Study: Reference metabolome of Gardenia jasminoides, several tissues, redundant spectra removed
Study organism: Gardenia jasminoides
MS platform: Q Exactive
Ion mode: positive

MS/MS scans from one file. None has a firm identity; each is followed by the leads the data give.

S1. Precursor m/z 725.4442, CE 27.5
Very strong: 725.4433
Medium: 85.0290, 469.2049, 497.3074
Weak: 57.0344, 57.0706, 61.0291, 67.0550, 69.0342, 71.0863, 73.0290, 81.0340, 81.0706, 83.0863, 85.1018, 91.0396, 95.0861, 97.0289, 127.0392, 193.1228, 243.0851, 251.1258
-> Fragments with one fitting formula: 127.0392 C6H7O3+, 97.0289 C5H5O2+, 95.0861 C7H11+, 91.0396 C3H7O3+, 85.1018 C6H13+, 85.0290 C4H5O2+, 81.0340 C5H5O+, 73.0290 C3H5O2+.

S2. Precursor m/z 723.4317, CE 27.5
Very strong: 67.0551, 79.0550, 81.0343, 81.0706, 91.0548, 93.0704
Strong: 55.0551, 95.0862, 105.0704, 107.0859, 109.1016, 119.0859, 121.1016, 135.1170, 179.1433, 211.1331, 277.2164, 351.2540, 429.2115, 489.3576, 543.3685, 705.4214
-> Precursor loses H2O to 705.4214, C6H12O6 to 543.3685. Fragments with one fitting formula: 135.1170 C10H15+, 121.1016 C9H13+, 119.0859 C9H11+, 109.1016 C8H13+, 107.0859 C8H11+, 105.0704 C8H9+, 95.0862 C7H11+, 93.0704 C7H9+, 91.0548 C7H7+. Often a marker: 91.0548 (benzyl or tropylium); isomers are possible.

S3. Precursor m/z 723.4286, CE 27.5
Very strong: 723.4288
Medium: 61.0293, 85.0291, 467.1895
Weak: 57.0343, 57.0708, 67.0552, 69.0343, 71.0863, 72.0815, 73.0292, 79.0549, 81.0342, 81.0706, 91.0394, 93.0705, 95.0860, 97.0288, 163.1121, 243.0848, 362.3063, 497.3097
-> Fragments with one fitting formula: 163.1121 C11H15O+, 97.0288 C5H5O2+, 95.0860 C7H11+, 93.0705 C7H9+, 91.0394 C3H7O3+, 85.0291 C4H5O2+, 81.0706 C6H9+, 79.0549 C6H7+.

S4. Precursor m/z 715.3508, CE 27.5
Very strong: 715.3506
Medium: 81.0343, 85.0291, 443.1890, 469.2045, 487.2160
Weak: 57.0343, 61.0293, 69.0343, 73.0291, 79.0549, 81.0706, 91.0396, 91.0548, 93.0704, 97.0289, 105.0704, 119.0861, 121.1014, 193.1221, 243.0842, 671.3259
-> Best ion formula, uncertain: C33H56NaO15+.
Peak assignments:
57.0343 C3H5O+
61.0293 C2H5O2+
69.0343 C4H5O+
73.0291 C3H5O2+
79.0549 C6H7+
81.0343 C5H5O+
81.0706 C6H9+
85.0291 C4H5O2+
91.0396 C3H7O3+
91.0548 C7H7+
93.0704 C7H9+
97.0289 C5H5O2+
105.0704 C8H9+
119.0861 C9H11+
121.1014 C9H13+
193.1221 C12H17O2+
243.0842 C9H16NaO6+
443.1890 C19H32NaO10+
469.2045 C21H34NaO10+
487.2160 C21H36NaO11+
671.3259 C31H52NaO14+ (loss of C2H4O)
715.3506 precursor

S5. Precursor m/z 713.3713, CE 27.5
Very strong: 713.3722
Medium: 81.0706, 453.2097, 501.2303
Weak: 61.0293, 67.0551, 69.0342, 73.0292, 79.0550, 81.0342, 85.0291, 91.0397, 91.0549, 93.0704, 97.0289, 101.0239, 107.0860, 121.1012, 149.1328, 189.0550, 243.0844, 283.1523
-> Best ion formula, uncertain: C34H58NaO14+.
Peak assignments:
61.0293 C2H5O2+
67.0551 C5H7+
69.0342 C4H5O+
73.0292 C3H5O2+
79.0550 C6H7+
81.0342 C5H5O+
81.0706 C6H9+
85.0291 C4H5O2+
91.0397 C3H7O3+
91.0549 C7H7+
93.0704 C7H9+
97.0289 C5H5O2+
101.0239 C4H5O3+
107.0860 C8H11+
121.1012 C9H13+
149.1328 C11H17+
189.0550 C11H9O3+
243.0844 C9H16NaO6+
283.1523 C13H24NaO5+
453.2097 C21H34NaO9+
501.2303 C22H38NaO11+
713.3722 precursor

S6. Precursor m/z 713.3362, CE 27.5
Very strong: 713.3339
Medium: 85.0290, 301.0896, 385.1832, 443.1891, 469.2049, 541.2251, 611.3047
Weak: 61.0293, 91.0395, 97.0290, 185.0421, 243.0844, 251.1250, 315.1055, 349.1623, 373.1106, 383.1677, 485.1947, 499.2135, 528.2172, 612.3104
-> Best ion formula, uncertain: C33H54NaO15+.
Peak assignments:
61.0293 C2H5O2+
85.0290 C4H5O2+
91.0395 C3H7O3+
97.0290 C5H5O2+
185.0421 C6H10NaO5+
243.0844 C9H16NaO6+
251.1250 C12H20NaO4+
301.0896 C11H18NaO8+
315.1055 C12H20NaO8+
349.1623 C17H26NaO6+
373.1106 C14H22NaO10+
383.1677 C17H28NaO8+
385.1832 C17H30NaO8+
443.1891 C19H32NaO10+
469.2049 C21H34NaO10+
611.3047 C29H48NaO12+
713.3339 precursor

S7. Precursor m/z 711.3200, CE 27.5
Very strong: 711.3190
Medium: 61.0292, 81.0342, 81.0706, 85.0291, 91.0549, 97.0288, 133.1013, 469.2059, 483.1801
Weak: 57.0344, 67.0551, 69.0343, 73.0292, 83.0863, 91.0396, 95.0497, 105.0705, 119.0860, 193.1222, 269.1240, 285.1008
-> Fragments with one fitting formula: 133.1013 C10H13+, 119.0860 C9H11+, 105.0705 C8H9+, 97.0288 C5H5O2+, 95.0497 C6H7O+, 91.0549 C7H7+, 91.0396 C3H7O3+, 85.0291 C4H5O2+. Often a marker: 91.0549 (benzyl or tropylium); isomers are possible.

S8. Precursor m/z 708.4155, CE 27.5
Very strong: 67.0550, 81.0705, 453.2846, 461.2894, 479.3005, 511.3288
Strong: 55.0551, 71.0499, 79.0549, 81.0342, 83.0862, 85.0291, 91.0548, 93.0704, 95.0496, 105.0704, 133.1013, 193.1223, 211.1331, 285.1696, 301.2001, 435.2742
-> Ion C34H62NO14+, likely [M+NH4]+ of C34H58O14; structure open.
Peak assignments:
55.0551 C4H7+
67.0550 C5H7+
71.0499 C4H7O+
79.0549 C6H7+
81.0342 C5H5O+
81.0705 C6H9+
83.0862 C6H11+
85.0291 C4H5O2+
91.0548 C7H7+
93.0704 C7H9+
95.0496 C6H7O+
105.0704 C8H9+
133.1013 C10H13+
193.1223 C12H17O2+
211.1331 C12H19O3+
285.1696 C15H25O5+
453.2846 C25H41O7+
511.3288 C28H47O8+

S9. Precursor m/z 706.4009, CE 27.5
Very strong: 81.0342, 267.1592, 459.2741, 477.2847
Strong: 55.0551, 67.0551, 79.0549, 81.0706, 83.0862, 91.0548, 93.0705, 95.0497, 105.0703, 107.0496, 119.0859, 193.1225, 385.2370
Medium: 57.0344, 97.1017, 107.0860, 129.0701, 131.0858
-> Ion C34H60NO14+, likely [M+NH4]+ of C34H56O14; structure open.
Peak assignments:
55.0551 C4H7+
57.0344 C3H5O+
67.0551 C5H7+
79.0549 C6H7+
81.0342 C5H5O+
81.0706 C6H9+
83.0862 C6H11+
91.0548 C7H7+
93.0705 C7H9+
95.0497 C6H7O+
97.1017 C7H13+
105.0703 C8H9+
107.0496 C7H7O+
107.0860 C8H11+
119.0859 C9H11+
129.0701 C10H9+
131.0858 C10H11+
193.1225 C12H17O2+
267.1592 C15H23O4+
385.2370 C24H33O4+

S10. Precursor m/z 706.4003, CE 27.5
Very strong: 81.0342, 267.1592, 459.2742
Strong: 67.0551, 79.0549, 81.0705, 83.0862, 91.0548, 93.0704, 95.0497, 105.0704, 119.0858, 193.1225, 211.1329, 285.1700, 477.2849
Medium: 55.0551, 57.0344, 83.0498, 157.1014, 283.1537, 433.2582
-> Ion C34H60NO14+, likely [M+NH4]+ of C34H56O14; structure open.
Peak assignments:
55.0551 C4H7+
57.0344 C3H5O+
67.0551 C5H7+
79.0549 C6H7+
81.0342 C5H5O+
81.0705 C6H9+
83.0498 C5H7O+
83.0862 C6H11+
91.0548 C7H7+
93.0704 C7H9+
95.0497 C6H7O+
105.0704 C8H9+
119.0858 C9H11+
157.1014 C12H13+
193.1225 C12H17O2+
211.1329 C12H19O3+
267.1592 C15H23O4+
283.1537 C15H23O5+
285.1700 C15H25O5+

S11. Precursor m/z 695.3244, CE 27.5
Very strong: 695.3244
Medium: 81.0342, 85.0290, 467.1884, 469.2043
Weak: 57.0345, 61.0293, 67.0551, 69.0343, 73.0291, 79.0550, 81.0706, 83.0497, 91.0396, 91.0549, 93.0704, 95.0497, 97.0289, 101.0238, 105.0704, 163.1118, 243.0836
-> Best ion formula, uncertain: C33H52NaO14+.
Peak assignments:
57.0345 C3H5O+
61.0293 C2H5O2+
67.0551 C5H7+
69.0343 C4H5O+
73.0291 C3H5O2+
79.0550 C6H7+
81.0342 C5H5O+
81.0706 C6H9+
83.0497 C5H7O+
85.0290 C4H5O2+
91.0396 C3H7O3+
91.0549 C7H7+
93.0704 C7H9+
95.0497 C6H7O+
97.0289 C5H5O2+
101.0238 C4H5O3+
105.0704 C8H9+
163.1118 C11H15O+
243.0836 C9H16NaO6+
467.1884 C21H32NaO10+
469.2043 C21H34NaO10+
695.3244 precursor

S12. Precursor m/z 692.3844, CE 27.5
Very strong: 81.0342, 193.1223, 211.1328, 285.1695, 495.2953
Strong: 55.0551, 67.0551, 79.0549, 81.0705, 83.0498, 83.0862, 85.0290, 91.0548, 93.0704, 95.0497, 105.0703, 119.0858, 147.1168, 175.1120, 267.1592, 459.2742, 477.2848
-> Tentatively the lipid MGDG 24:4;O4 (C33H54O14, [M+NH4]+).
Peak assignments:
55.0551 C4H7+
67.0551 C5H7+
79.0549 C6H7+
81.0342 C5H5O+
81.0705 C6H9+
83.0498 C5H7O+
83.0862 C6H11+
85.0290 C4H5O2+
91.0548 C7H7+
93.0704 C7H9+
95.0497 C6H7O+
105.0703 C8H9+
119.0858 C9H11+
147.1168 C11H15+
175.1120 C12H15O+
193.1223 C12H17O2+
211.1328 C12H19O3+
267.1592 C15H23O4+
285.1695 C15H25O5+
495.2953 C27H43O8+

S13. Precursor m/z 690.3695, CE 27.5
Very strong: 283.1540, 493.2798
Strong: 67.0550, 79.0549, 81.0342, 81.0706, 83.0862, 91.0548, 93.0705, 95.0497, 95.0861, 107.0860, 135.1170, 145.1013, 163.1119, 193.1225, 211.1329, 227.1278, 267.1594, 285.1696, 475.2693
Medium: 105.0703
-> Tentatively the lipid MGDG 24:5;O4 (C33H52O14, [M+NH4]+).
Peak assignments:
67.0550 C5H7+
79.0549 C6H7+
81.0342 C5H5O+
81.0706 C6H9+
83.0862 C6H11+
91.0548 C7H7+
93.0705 C7H9+
95.0497 C6H7O+
95.0861 C7H11+
105.0703 C8H9+
107.0860 C8H11+
135.1170 C10H15+
145.1013 C11H13+
163.1119 C11H15O+
193.1225 C12H17O2+
211.1329 C12H19O3+
227.1278 C12H19O4+
267.1594 C15H23O4+
283.1540 C15H23O5+
285.1696 C15H25O5+
493.2798 C27H41O8+

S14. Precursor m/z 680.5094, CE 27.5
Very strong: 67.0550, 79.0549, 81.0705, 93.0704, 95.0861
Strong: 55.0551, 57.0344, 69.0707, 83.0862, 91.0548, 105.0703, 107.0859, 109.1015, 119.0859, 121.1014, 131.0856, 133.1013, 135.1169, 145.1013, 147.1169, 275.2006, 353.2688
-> Best ion formula, uncertain: C39H70NO8+.
Peak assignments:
55.0551 C4H7+
57.0344 C3H5O+
67.0550 C5H7+
69.0707 C5H9+
79.0549 C6H7+
81.0705 C6H9+
83.0862 C6H11+
91.0548 C7H7+
93.0704 C7H9+
95.0861 C7H11+
105.0703 C8H9+
107.0859 C8H11+
109.1015 C8H13+
119.0859 C9H11+
121.1014 C9H13+
131.0856 C10H11+
133.1013 C10H13+
135.1169 C10H15+
145.1013 C11H13+
147.1169 C11H15+
275.2006 C18H27O2+
353.2688 C21H37O4+

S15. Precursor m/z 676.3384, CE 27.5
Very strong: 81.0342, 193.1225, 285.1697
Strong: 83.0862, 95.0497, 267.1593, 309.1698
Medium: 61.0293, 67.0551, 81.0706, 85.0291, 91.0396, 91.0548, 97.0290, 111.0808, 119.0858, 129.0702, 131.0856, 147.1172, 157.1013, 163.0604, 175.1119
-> Fragments with one fitting formula: 163.0604 C6H11O5+, 157.1013 C12H13+, 147.1172 C11H15+, 131.0856 C10H11+, 129.0702 C10H9+, 119.0858 C9H11+, 111.0808 C7H11O+, 97.0290 C5H5O2+, 95.0497 C6H7O+, 91.0548 C7H7+, 91.0396 C3H7O3+, 83.0862 C6H11+.

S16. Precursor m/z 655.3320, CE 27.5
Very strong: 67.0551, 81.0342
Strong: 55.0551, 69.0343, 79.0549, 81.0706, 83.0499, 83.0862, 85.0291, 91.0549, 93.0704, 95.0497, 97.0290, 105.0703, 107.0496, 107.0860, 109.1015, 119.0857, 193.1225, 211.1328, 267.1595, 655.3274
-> Best ion formula, uncertain: C33H51O13+.
Peak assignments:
55.0551 C4H7+
67.0551 C5H7+
69.0343 C4H5O+
79.0549 C6H7+
81.0342 C5H5O+
81.0706 C6H9+
83.0499 C5H7O+
83.0862 C6H11+
85.0291 C4H5O2+
91.0549 C7H7+
93.0704 C7H9+
95.0497 C6H7O+
97.0290 C5H5O2+
105.0703 C8H9+
107.0496 C7H7O+
107.0860 C8H11+
109.1015 C8H13+
119.0857 C9H11+
193.1225 C12H17O2+
211.1328 C12H19O3+
267.1595 C15H23O4+
655.3274 precursor

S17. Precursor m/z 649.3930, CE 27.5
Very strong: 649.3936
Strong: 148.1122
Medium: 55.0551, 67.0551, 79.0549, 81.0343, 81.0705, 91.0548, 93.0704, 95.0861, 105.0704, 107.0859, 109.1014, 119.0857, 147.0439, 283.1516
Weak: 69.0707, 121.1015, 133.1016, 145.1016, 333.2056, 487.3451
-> Fragments with one fitting formula: 148.1122 C10H14N+, 145.1016 C11H13+, 133.1016 C10H13+, 121.1015 C9H13+, 119.0857 C9H11+, 109.1014 C8H13+, 107.0859 C8H11+, 105.0704 C8H9+, 95.0861 C7H11+, 93.0704 C7H9+, 91.0548 C7H7+, 81.0705 C6H9+. Often a marker: 91.0548 (benzyl or tropylium); isomers are possible.

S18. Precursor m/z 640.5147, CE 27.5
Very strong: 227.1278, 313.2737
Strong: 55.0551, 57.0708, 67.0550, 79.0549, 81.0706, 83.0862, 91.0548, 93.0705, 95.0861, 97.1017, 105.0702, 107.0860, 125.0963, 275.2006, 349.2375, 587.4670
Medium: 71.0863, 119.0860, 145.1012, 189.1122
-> Best ion formula, uncertain: C37H70NO7+.
Peak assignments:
55.0551 C4H7+
57.0708 C4H9+
67.0550 C5H7+
71.0863 C5H11+
79.0549 C6H7+
81.0706 C6H9+
83.0862 C6H11+
91.0548 C7H7+
93.0705 C7H9+
95.0861 C7H11+
97.1017 C7H13+
105.0702 C8H9+
107.0860 C8H11+
119.0860 C9H11+
125.0963 C8H13O+
145.1012 C11H13+
189.1122 C9H17O4+
227.1278 C12H19O4+
275.2006 C18H27O2+
313.2737 C19H37O3+
349.2375 C21H33O4+
587.4670 C37H63O5+ (loss of 2 H2O + NH3)
Candidates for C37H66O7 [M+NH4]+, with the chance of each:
Bullatacin, CCCCCCCCCCC(O)C1CCC(C2CCC(C(O)CCCCCCCCCCC(O)CC3=CC(C)OC3=O)O2)O1: 0.25
Bullatacinone, CCCCCCCCCCC(O)C1CCC(C2CCC(C(O)CCCCCCCCCCC3CC(CC(C)=O)C(=O)O3)O2)O1: 0.09
not listed: 0.66

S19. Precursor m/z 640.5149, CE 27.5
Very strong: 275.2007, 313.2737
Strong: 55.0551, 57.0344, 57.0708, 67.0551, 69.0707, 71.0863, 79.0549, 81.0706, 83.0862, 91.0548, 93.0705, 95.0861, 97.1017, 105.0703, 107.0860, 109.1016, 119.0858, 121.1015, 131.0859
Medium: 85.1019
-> Ion C37H70NO7+, likely [M+NH4]+ of C37H66O7; structure open.
Peak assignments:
55.0551 C4H7+
57.0344 C3H5O+
57.0708 C4H9+
67.0551 C5H7+
69.0707 C5H9+
71.0863 C5H11+
79.0549 C6H7+
81.0706 C6H9+
83.0862 C6H11+
85.1019 C6H13+
91.0548 C7H7+
93.0705 C7H9+
95.0861 C7H11+
97.1017 C7H13+
105.0703 C8H9+
107.0860 C8H11+
109.1016 C8H13+
119.0858 C9H11+
121.1015 C9H13+
131.0859 C10H11+
275.2007 C18H27O2+
313.2737 C19H37O3+

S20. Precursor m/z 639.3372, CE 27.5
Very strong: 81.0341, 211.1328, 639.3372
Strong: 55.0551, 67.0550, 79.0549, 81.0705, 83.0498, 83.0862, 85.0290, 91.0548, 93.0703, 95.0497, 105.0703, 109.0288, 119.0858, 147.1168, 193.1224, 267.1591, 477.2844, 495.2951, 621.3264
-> Best ion formula, uncertain: C33H51O12+.
Peak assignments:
55.0551 C4H7+
67.0550 C5H7+
79.0549 C6H7+
81.0341 C5H5O+
81.0705 C6H9+
83.0498 C5H7O+
83.0862 C6H11+
85.0290 C4H5O2+
91.0548 C7H7+
93.0703 C7H9+
95.0497 C6H7O+
105.0703 C8H9+
109.0288 C6H5O2+
119.0858 C9H11+
147.1168 C11H15+
193.1224 C12H17O2+
211.1328 C12H19O3+
267.1591 C15H23O4+
477.2844 C27H41O7+
495.2951 C27H43O8+
639.3372 precursor

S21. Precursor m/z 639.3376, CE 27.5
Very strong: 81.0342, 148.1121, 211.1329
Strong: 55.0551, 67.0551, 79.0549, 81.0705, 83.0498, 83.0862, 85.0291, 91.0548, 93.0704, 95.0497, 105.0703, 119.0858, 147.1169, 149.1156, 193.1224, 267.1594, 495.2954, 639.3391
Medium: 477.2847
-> Best ion formula, uncertain: C33H51O12+.
Peak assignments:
55.0551 C4H7+
67.0551 C5H7+
79.0549 C6H7+
81.0342 C5H5O+
81.0705 C6H9+
83.0498 C5H7O+
83.0862 C6H11+
85.0291 C4H5O2+
91.0548 C7H7+
93.0704 C7H9+
95.0497 C6H7O+
105.0703 C8H9+
119.0858 C9H11+
147.1169 C11H15+
193.1224 C12H17O2+
211.1329 C12H19O3+
267.1594 C15H23O4+
477.2847 C27H41O7+
495.2954 C27H43O8+
639.3391 precursor

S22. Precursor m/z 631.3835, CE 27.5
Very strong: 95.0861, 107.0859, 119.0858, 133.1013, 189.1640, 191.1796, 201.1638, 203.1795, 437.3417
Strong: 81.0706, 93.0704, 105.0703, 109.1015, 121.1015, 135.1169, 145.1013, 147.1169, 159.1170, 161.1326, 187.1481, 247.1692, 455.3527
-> Tentatively CC1(C)CC(O)C2(C(=O)O)CCC3(C)C(=CCC4C5(C)CCC(OC6OC(C(=O)O)C(O)C(O)C6O)C(C)(C)C5CCC43C)C2C1 or a related isomer (C36H56O10, [M+H-H2O]+).
Peak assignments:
81.0706 C6H9+
93.0704 C7H9+
95.0861 C7H11+
105.0703 C8H9+
107.0859 C8H11+
109.1015 C8H13+
119.0858 C9H11+
121.1015 C9H13+
133.1013 C10H13+
135.1169 C10H15+
145.1013 C11H13+
147.1169 C11H15+
159.1170 C12H15+
161.1326 C12H17+
187.1481 C14H19+
189.1640 C14H21+
191.1796 C14H23+
201.1638 C15H21+
203.1795 C15H23+
247.1692 C16H23O2+
437.3417 C30H45O2+
455.3527 C30H47O3+
